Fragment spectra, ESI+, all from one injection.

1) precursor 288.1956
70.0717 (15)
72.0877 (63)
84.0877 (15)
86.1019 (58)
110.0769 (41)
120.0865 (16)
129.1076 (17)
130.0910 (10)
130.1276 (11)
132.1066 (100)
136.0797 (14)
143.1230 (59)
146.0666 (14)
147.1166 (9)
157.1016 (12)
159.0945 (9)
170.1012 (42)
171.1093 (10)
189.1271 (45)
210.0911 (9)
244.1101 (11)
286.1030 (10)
Best ion formula, uncertain: C13H26N3O4+. A better scan would help confirm this. Much of the strong signal is not assigned to this ion. Elutes at 3.1 min.

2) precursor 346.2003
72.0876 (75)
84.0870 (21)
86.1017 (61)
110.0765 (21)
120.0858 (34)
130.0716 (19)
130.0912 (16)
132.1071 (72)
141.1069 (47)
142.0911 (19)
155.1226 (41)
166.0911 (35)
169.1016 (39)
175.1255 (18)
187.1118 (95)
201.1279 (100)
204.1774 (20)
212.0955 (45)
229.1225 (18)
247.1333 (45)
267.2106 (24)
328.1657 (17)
Best ion formula, uncertain: C15H28N3O6+. Much of the strong signal is not assigned to this ion. Elutes at 3.1 min.

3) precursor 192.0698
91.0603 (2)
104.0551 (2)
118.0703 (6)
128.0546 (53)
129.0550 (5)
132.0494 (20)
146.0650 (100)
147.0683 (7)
Tentatively N-acetyl-dl-methionine, CSCCC(NC(C)=O)C(=O)O (C7H13NO3S, [M+H]+). Class: Carboxylic acids and derivatives. Confidence 0.52. Elutes at 3.1 min.
Candidates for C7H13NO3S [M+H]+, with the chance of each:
N-acetyl-dl-methionine, CSCCC(NC(C)=O)C(=O)O 0.52
CC(=O)CNC(CCS)C(=O)O 0.05
other 0.43

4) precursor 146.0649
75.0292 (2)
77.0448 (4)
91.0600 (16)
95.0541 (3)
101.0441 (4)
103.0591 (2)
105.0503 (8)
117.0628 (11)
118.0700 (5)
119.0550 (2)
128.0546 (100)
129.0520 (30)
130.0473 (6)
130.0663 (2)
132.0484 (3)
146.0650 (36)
Ion C6H12NOS+, likely [M+H]+ of C6H11NOS; structure open. A better scan would help confirm this. Confidence 0.78. Elutes at 3.1 min.

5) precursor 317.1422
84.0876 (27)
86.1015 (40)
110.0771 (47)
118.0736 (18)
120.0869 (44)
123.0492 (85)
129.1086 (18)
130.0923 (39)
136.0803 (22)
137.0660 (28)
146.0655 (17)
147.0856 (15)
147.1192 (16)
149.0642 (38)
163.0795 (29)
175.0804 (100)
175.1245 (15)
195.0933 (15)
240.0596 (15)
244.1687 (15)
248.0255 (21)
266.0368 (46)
Best ion formula, uncertain: C18H21O5+. A better scan would help confirm this. Much of the strong signal is not assigned to this ion. Elutes at 3.2 min.

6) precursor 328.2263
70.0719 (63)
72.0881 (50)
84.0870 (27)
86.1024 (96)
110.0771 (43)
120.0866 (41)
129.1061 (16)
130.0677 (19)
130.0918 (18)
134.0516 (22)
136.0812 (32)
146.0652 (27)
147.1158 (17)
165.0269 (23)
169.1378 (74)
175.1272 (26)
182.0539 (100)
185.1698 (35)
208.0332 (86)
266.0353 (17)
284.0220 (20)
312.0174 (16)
Best ion formula, uncertain: C16H30N3O4+. A better scan would help confirm this. Much of the strong signal is not assigned to this ion. Elutes at 3.2 min.

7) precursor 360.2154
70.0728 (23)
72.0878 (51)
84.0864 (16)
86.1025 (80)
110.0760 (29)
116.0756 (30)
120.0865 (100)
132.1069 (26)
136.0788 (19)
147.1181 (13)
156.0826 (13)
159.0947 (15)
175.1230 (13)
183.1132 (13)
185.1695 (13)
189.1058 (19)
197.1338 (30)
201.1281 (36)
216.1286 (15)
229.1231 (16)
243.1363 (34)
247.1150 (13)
Composition C16H30N3O6+; not identified further. A better scan would help confirm this. Much of the strong signal is not assigned to this ion. Elutes at 3.2 min.

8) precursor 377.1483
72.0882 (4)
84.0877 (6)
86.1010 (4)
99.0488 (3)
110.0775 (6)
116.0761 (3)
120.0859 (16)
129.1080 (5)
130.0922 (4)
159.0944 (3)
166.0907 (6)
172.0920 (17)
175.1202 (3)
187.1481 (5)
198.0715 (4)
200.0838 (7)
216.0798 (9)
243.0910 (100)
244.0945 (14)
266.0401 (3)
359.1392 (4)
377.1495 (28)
Fragment formulas: 359.1392 C17H19N4O5+, 200.0838 C11H10N3O+, 187.1481 C14H19+. [M+H]+ of C17H20N4O6, probably Riboflavin, Cc1cc2nc3c(=O)[nH]c(=O)nc-3n(CC(O)C(O)C(O)CO)c2cc1C. Class: Pteridines and derivatives. Confidence 0.90. Elutes at 3.2 min.
Candidates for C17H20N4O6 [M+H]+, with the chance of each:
Riboflavin, Cc1cc2nc3c(=O)[nH]c(=O)nc-3n(CC(O)C(O)C(O)CO)c2cc1C 0.90
other 0.10

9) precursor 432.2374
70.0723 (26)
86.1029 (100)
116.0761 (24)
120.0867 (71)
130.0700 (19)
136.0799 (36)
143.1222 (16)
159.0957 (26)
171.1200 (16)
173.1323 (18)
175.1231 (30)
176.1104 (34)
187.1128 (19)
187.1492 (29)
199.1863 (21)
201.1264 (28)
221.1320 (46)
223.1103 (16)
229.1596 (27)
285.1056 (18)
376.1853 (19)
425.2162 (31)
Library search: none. No formula scored well. Mass differences fit C8H13NO5 to 229.1596. Elutes at 3.2 min.

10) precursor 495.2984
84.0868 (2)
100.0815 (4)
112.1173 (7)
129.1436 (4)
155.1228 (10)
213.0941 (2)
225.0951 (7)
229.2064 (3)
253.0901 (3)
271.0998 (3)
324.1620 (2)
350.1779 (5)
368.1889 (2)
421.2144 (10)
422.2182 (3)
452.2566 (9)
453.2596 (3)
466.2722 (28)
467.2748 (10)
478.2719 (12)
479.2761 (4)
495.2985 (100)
Main product ions: 478.2719 C28H36N3O4+, 466.2722 C27H36N3O4+, 452.2566 C26H34N3O4+, 421.2144 C25H29N2O4+. Ion C28H39N4O4+, likely [M+H]+ of C28H38N4O4; structure open. Class: Macrolactams. Confidence 0.77. Elutes at 3.2 min.
Candidates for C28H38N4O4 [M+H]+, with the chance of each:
O=C1CC2NCCCNCCCCN(CCCN1)C(=O)CCc1ccc(O)c(c1)Oc1ccc2cc1 (in silico) 0.17
other 0.83

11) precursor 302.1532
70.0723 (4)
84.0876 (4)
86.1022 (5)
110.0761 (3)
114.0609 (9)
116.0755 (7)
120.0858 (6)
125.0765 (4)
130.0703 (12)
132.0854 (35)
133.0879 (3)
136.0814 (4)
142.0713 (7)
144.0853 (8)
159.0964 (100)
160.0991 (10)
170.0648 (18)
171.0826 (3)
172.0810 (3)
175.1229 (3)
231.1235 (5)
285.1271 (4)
Best ion formula, uncertain: C16H20N3O3+. A better scan would help confirm this. Much of the strong signal is not assigned to this ion. Elutes at 3.2 min.

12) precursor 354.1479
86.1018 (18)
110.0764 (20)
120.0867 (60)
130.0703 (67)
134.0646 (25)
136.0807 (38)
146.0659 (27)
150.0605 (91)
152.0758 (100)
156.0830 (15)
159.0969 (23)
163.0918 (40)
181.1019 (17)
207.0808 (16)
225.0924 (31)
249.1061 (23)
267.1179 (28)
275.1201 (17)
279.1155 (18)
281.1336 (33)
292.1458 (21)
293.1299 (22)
Assigned ions: 293.1299 C18H17N2O2+, 249.1061 C16H13N2O+, 225.0924 C15H13O2+. Best ion formula, uncertain: C19H20N3O4+. Much of the strong signal is not assigned to this ion. Elutes at 3.2 min.

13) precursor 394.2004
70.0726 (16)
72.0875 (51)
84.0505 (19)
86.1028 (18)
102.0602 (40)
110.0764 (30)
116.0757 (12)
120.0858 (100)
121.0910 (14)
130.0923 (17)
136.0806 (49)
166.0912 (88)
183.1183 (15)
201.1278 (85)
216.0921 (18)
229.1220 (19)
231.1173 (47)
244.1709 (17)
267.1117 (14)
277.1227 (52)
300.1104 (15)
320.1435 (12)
Best ion formula, uncertain: C19H28N3O6+. Elutes at 3.3 min.

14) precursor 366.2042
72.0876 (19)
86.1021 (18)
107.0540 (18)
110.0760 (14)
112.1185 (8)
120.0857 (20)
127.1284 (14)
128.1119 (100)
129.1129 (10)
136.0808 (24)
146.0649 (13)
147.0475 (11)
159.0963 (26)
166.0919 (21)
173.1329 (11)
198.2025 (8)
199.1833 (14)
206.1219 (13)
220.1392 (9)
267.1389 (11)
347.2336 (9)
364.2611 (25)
Best ion formula, uncertain: C18H28N3O5+. Much of the strong signal is not assigned to this ion. Elutes at 3.3 min.

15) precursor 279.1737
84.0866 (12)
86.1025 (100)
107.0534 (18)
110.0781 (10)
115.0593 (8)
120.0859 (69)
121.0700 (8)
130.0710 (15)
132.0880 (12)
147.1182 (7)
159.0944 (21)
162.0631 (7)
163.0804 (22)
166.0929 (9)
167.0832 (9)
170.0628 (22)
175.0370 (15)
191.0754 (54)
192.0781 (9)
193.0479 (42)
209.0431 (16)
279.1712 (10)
Best ion formula, uncertain: C15H23N2O3+. A better scan would help confirm this. Much of the strong signal is not assigned to this ion. Elutes at 3.3 min.

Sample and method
Species: Mus musculus
MS platform: impact
Sample metadata: extract: 50% methanol; health: healthy; method: LC-MS C18 positive ESI, maXis Impact; infection phase: post; time: day 7 post-infection; latitude and longitude as deposited: 32.84 N, 117.26 W; treatment: uninfected control; material: feces
Keywords: Chagas, fecal, Trypanosoma cruzi
Repository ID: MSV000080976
